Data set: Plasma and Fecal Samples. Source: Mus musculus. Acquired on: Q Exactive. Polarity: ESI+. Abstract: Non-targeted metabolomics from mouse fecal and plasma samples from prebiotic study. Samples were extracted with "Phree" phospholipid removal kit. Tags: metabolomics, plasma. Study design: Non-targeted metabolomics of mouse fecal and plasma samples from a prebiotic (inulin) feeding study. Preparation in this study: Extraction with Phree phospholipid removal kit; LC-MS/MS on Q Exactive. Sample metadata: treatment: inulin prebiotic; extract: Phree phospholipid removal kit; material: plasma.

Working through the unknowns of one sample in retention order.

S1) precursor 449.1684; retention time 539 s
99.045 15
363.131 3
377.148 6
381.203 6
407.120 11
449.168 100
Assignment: Tentative composition C23H26N2NaO6+. Confidence 0.64.
Assigned peaks: m/z 449.168 C23H26N2NaO6+ precursor; m/z 377.148 C20H22N2NaO4+ loss of C3H4O2; m/z 99.045 C5H7O2+

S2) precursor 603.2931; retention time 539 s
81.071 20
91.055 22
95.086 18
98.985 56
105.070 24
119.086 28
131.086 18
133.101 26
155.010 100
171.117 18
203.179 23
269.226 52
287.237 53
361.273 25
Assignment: Tentative composition C29H48O11P+. Confidence 0.69.
Assigned peaks: m/z 361.273 C23H37O3+; m/z 287.237 C20H31O+; m/z 269.226 C20H29+; m/z 203.179 C15H23+; m/z 171.117 C13H15+; m/z 155.010 C3H8O5P+; m/z 133.101 C10H13+; m/z 131.086 C10H11+; m/z 119.086 C9H11+; m/z 105.070 C8H9+; m/z 98.985 H4O4P+; m/z 95.086 C7H11+; m/z 91.055 C7H7+; m/z 81.071 C6H9+

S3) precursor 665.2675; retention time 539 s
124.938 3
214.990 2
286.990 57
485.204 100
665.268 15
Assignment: Mass differences fit C6H12O6 to 485.204. Tentative formulas, best first: C30H41N4O13+ (score 0.10, explains 92%).

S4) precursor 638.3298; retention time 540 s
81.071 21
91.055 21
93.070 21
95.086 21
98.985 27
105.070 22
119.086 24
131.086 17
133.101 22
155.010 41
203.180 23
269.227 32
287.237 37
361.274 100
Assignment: A weak lead: LPI 20:4, C29H49O12P, [M+NH4]+. Confidence 0.57.
Assigned peaks: m/z 361.274 C23H37O3+; m/z 287.237 C20H31O+; m/z 269.227 C20H29+; m/z 203.180 C15H23+; m/z 155.010 C3H8O5P+; m/z 133.101 C10H13+; m/z 131.086 C10H11+; m/z 119.086 C9H11+; m/z 105.070 C8H9+; m/z 98.985 H4O4P+; m/z 95.086 C7H11+; m/z 93.070 C7H9+; m/z 91.055 C7H7+; m/z 81.071 C6H9+

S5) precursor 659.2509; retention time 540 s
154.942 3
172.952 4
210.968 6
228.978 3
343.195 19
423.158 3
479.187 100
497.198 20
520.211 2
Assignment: Mass differences fit C6H10O5 to 497.198, C6H12O6 to 479.187.

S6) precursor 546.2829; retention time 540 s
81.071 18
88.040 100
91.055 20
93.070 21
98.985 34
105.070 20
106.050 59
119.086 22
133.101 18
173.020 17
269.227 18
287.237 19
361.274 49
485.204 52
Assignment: A weak lead: LPS 20:4, C26H44NO9P, [M+H]+. Confidence 0.57.
Assigned peaks: m/z 361.274 C23H37O3+ loss of C3H8NO6P; m/z 287.237 C20H31O+; m/z 269.227 C20H29+; m/z 133.101 C10H13+; m/z 119.086 C9H11+; m/z 106.050 C3H8NO3+; m/z 105.070 C8H9+; m/z 98.985 H4O4P+; m/z 93.070 C7H9+; m/z 91.055 C7H7+; m/z 88.040 C3H6NO2+; m/z 81.071 C6H9+

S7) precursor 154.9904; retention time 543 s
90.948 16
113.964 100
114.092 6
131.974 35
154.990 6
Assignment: Likely inorganic or metal-containing ion. Confidence 0.80.

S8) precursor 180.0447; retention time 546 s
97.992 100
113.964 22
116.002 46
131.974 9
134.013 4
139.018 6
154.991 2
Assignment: Probably not a sample metabolite as such: calcium adduct ion, CaC6H10N3O+. Confidence 0.79.

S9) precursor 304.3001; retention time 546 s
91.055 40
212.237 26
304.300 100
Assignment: [M]+ of C21H38N: Benzododecinium, CCCCCCCCCCCC[N+](C)(C)Cc1ccccc1, or an isomer much like it. Likely class: Benzene and substituted derivatives. Confidence 0.97.
Structure candidates for C21H38N [M]+, most likely first: 0.97 Benzododecinium, CCCCCCCCCCCC[N+](C)(C)Cc1ccccc1; 0.03 not listed
Assigned peaks: m/z 304.300 C21H38N+ precursor; m/z 212.237 C14H30N+ loss of C7H8; m/z 91.055 C7H7+

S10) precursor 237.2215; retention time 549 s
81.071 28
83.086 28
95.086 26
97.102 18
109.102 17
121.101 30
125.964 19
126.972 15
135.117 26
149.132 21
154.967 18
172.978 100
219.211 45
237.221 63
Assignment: Ion formula C16H29O+; adduct and structure open. Confidence 1.00.
Assigned peaks: m/z 237.221 C16H29O+ precursor; m/z 219.211 C16H27+ loss of H2O; m/z 149.132 C11H17+ loss of C5H12O; m/z 135.117 C10H15+ loss of C6H14O; m/z 121.101 C9H13+ loss of C7H16O; m/z 109.102 C8H13+ loss of C8H16O; m/z 97.102 C7H13+ loss of C9H16O; m/z 95.086 C7H11+ loss of C9H18O; m/z 83.086 C6H11+ loss of C10H18O; m/z 81.071 C6H9+ loss of C10H20O

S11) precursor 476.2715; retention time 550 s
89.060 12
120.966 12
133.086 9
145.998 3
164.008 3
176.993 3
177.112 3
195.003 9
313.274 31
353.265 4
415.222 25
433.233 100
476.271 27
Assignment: Tentative composition C20H38N5O8+. This spectrum alone may not be enough to confirm it.

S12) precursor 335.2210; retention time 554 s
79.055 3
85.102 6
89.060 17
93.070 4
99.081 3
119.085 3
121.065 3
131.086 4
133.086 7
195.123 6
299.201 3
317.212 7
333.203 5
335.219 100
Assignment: Mass differences fit H2O to 317.212, 2 H2O to 299.201. Tentative formulas, best first: C20H31O4+ (score 0.89, explains 88%). Assuming C20H31O4+: main product ions: 317.212 C20H29O3+, 299.201 C20H27O2+, 131.086 C10H11+, 121.065 C8H9O+, 119.085 C9H11+, 99.081 C6H11O+, 93.070 C7H9+, 85.102 C6H13+, 79.055 C6H7+.

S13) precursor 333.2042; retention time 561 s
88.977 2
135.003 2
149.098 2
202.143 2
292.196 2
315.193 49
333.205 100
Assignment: Tentative composition C18H30NaO4+. This scan alone may not settle the call. Confidence 0.74.
Assigned peaks: m/z 333.205 C18H30NaO4+ precursor; m/z 315.193 C18H28NaO3+ loss of H2O

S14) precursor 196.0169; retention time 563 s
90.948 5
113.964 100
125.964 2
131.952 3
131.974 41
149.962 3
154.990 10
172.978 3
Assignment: Likely inorganic or metal-containing ion. Confidence 0.80.

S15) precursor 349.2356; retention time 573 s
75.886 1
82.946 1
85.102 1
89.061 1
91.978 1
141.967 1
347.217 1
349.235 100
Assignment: Tentative composition C19H34NaO4+. Another ion of the same compound would help confirm this.

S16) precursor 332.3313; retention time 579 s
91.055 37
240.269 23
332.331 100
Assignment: [M]+ of C23H42N: Benzyl-dimethyl-tetradecylammonium, CCCCCCCCCCCCCC[N+](C)(C)Cc1ccccc1, or an isomer much like it. Likely class: Benzene and substituted derivatives. Confidence 0.97.
Structure candidates for C23H42N [M]+, most likely first: 0.97 Benzyl-dimethyl-tetradecylammonium, CCCCCCCCCCCCCC[N+](C)(C)Cc1ccccc1; 0.03 not listed
Assigned peaks: m/z 332.331 C23H42N+ precursor; m/z 240.269 C16H34N+ loss of C7H8; m/z 91.055 C7H7+

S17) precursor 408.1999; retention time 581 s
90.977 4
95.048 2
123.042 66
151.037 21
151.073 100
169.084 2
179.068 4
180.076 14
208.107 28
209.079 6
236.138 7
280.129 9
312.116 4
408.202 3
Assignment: Tentative formulas, best first: C19H31NNaO7+ (score 0.37, explains 86%).

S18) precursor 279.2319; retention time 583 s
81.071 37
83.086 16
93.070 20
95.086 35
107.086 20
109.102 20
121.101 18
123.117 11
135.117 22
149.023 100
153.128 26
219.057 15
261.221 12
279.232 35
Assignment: Ion formula C18H31O2+; adduct and structure open. Likely class: Fatty Acyls. Confidence 1.00.
Assigned peaks: m/z 279.232 C18H31O2+ precursor; m/z 261.221 C18H29O+ loss of H2O; m/z 153.128 C10H17O+ loss of C8H14O; m/z 135.117 C10H15+ loss of C8H16O2; m/z 123.117 C9H15+ loss of C9H16O2; m/z 121.101 C9H13+ loss of C9H18O2; m/z 109.102 C8H13+ loss of C10H18O2; m/z 107.086 C8H11+ loss of C10H20O2; m/z 95.086 C7H11+ loss of C11H20O2; m/z 93.070 C7H9+ loss of C11H22O2; m/z 83.086 C6H11+ loss of C12H20O2; m/z 81.071 C6H9+ loss of C12H22O2

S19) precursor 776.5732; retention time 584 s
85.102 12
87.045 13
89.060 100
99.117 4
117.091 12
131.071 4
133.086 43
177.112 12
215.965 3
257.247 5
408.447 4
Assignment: Tentative composition C38H82NO14+. Likely class: Organooxygen compounds. Confidence 0.50.
Structure candidates for C38H78O14 [M+NH4]+, most likely first: 0.42 CCCCCCCCCCCCOCCOCCOCCOCCOCCOCCOCCOCCOCCOCCOCCOCCOCCO; 0.58 not listed
Assigned peaks: m/z 257.247 C16H33O2+; m/z 177.112 C8H17O4+; m/z 133.086 C6H13O3+; m/z 117.091 C6H13O2+; m/z 89.060 C4H9O2+; m/z 87.045 C4H7O2+; m/z 85.102 C6H13+

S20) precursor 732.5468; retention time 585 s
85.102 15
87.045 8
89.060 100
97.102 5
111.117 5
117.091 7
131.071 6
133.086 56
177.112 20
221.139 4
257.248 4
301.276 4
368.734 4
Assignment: Tentatively CCCCCCCCCCCCOCCOCCOCCOCCOCCOCCOCCOCCOCCOCCOCCOCCO or a related isomer (C36H74O13, [M+NH4]+). Likely class: Organooxygen compounds. Confidence 0.55.
Structure candidates for C36H74O13 [M+NH4]+, most likely first: 0.55 CCCCCCCCCCCCOCCOCCOCCOCCOCCOCCOCCOCCOCCOCCOCCOCCO; 0.45 not listed
Assigned peaks: m/z 177.112 C8H17O4+; m/z 133.086 C6H13O3+; m/z 131.071 C6H11O3+; m/z 117.091 C6H13O2+; m/z 111.117 C8H15+; m/z 97.102 C7H13+; m/z 89.060 C4H9O2+; m/z 87.045 C4H7O2+; m/z 85.102 C6H13+

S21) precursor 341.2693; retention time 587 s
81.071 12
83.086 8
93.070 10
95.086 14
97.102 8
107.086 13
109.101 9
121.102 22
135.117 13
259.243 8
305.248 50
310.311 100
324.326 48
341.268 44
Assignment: Ion formula C20H37O4+; adduct and structure open.

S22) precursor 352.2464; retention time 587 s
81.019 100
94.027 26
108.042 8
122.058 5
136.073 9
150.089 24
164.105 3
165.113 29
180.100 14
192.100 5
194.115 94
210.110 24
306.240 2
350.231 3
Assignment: Likely formula C18H35NO4 ([M+Na]+, ion C18H35NNaO4+). Confidence 0.78.
Structure candidates for C18H35NO4 [M+Na]+, most likely first: 0.19 CCCCCCCCC1OOC(CCCCCCCC(N)=O)O1 (in silico); 0.81 not listed
Assigned peaks: m/z 210.110 C9H17NNaO3+ loss of C9H18O; m/z 194.115 C9H17NNaO2+ loss of C9H18O2; m/z 192.100 C9H15NNaO2+ loss of C9H20O2; m/z 180.100 C8H15NNaO2+ loss of C10H20O2; m/z 165.113 C7H17O4+ loss of C11H18NNa; m/z 150.089 C7H13NNaO+; m/z 136.073 C6H11NNaO+; m/z 122.058 C5H9NNaO+; m/z 108.042 C4H7NNaO+; m/z 94.027 C3H5NNaO+; m/z 81.019 CH5O4+

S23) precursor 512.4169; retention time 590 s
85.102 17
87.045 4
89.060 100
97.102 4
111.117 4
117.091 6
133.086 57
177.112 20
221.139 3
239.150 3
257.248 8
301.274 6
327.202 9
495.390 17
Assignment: [M+NH4]+ of C26H54O8; probably Dodecylheptaglycol, CCCCCCCCCCCCOCCOCCOCCOCCOCCOCCOCCO or a near isomer. Likely class: Organooxygen compounds. Confidence 0.70.
Structure candidates for C26H54O8 [M+NH4]+, most likely first: 0.70 Dodecylheptaglycol, CCCCCCCCCCCCOCCOCCOCCOCCOCCOCCOCCO; 0.30 not listed
Assigned peaks: m/z 495.390 C26H55O8+ loss of NH3; m/z 327.202 C14H31O8+ loss of C12H27N; m/z 257.248 C16H33O2+; m/z 177.112 C8H17O4+; m/z 133.086 C6H13O3+; m/z 117.091 C6H13O2+; m/z 111.117 C8H15+; m/z 97.102 C7H13+; m/z 89.060 C4H9O2+; m/z 87.045 C4H7O2+; m/z 85.102 C6H13+

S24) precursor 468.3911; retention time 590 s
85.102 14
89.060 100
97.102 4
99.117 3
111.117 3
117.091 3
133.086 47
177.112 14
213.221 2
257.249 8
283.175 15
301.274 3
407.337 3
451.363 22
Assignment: Likely formula C24H50O7 ([M+NH4]+, ion C24H54NO7+). Likely class: Organooxygen compounds. Confidence 0.82.
Structure candidates for C24H50O7 [M+NH4]+, most likely first: 0.38 Hexaethylene glycol monododecyl ether, CCCCCCCCCCCCOCCOCCOCCOCCOCCOCCO; 0.05 CCCCCCCCCCC(C)OCCOCCOCCOCCOCCOCCO (in silico); 0.57 not listed
Assigned peaks: m/z 451.363 C24H51O7+ loss of NH3; m/z 283.175 C12H27O7+ loss of C12H27N; m/z 257.249 C16H33O2+; m/z 85.102 C6H13+

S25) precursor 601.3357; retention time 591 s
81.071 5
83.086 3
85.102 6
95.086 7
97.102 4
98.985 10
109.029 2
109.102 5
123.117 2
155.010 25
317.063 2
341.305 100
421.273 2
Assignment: Probably LPI 18:0, C27H53O12P, as [M+H]+. Confidence 0.76.
Assigned peaks: m/z 341.305 C21H41O3+; m/z 155.010 C3H8O5P+; m/z 109.102 C8H13+; m/z 98.985 H4O4P+; m/z 97.102 C7H13+; m/z 95.086 C7H11+; m/z 85.102 C6H13+; m/z 81.071 C6H9+

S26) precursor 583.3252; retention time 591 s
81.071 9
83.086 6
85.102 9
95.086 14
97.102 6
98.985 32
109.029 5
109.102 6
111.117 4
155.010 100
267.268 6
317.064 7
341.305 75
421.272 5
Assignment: Probably LPI 18:0, C27H53O12P, as [M+H-H2O]+. Confidence 0.80.
Assigned peaks: m/z 421.272 C21H42O6P+ loss of C6H10O5; m/z 341.305 C21H41O3+; m/z 317.064 C9H18O10P+; m/z 267.268 C18H35O+; m/z 155.010 C3H8O5P+; m/z 109.102 C8H13+; m/z 109.029 C6H5O2+; m/z 98.985 H4O4P+; m/z 97.102 C7H13+; m/z 95.086 C7H11+; m/z 85.102 C6H13+; m/z 83.086 C6H11+; m/z 81.071 C6H9+

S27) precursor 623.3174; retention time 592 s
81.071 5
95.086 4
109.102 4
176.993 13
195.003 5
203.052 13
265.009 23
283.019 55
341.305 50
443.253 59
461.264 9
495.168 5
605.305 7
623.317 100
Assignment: Probably LPI 18:0, C27H53O12P, as [M+Na]+. Confidence 0.73.
Assigned peaks: m/z 623.317 C27H53NaO12P+ precursor; m/z 605.305 C27H51NaO11P+ loss of H2O; m/z 461.264 C21H43NaO7P+ loss of C6H10O5; m/z 443.253 C21H41NaO6P+ loss of C6H12O6; m/z 341.305 C21H41O3+; m/z 283.019 C6H13NaO9P+; m/z 265.009 C6H11NaO8P+; m/z 203.052 C6H12NaO6+; m/z 195.003 C3H9NaO6P+; m/z 176.993 C3H7NaO5P+; m/z 109.102 C8H13+; m/z 95.086 C7H11+; m/z 81.071 C6H9+

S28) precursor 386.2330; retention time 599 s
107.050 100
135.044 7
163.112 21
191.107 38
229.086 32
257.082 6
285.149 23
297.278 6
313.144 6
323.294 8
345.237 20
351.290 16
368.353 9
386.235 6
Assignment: Likely formula C23H28O4 ([M+NH4]+, ion C23H32NO4+). Likely class: Benzene and substituted derivatives. Confidence 0.87.
Structure candidates for C23H28O4 [M+NH4]+, most likely first: 0.12 CC(C)(C)c1cc(C=O)cc(Cc2cc(C=O)cc(C(C)(C)C)c2O)c1O; 0.03 CC(C)(C)c1cc(Cc2ccc(OC=O)c(C(C)(C)C)c2)ccc1OC=O (in silico); 0.85 not listed
Assigned peaks: m/z 386.235 C23H32NO4+ precursor; m/z 313.144 C19H21O4+ loss of C4H11N; m/z 285.149 C18H21O3+ loss of C5H11NO; m/z 257.082 C15H13O4+ loss of C8H19N; m/z 229.086 C14H13O3+ loss of C9H19NO; m/z 191.107 C12H15O2+ loss of C11H17NO2; m/z 163.112 C11H15O+; m/z 135.044 C8H7O2+; m/z 107.050 C7H7O+

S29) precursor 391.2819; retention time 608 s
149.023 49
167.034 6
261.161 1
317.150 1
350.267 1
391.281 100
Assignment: Tentative composition C22H40NaO4+.
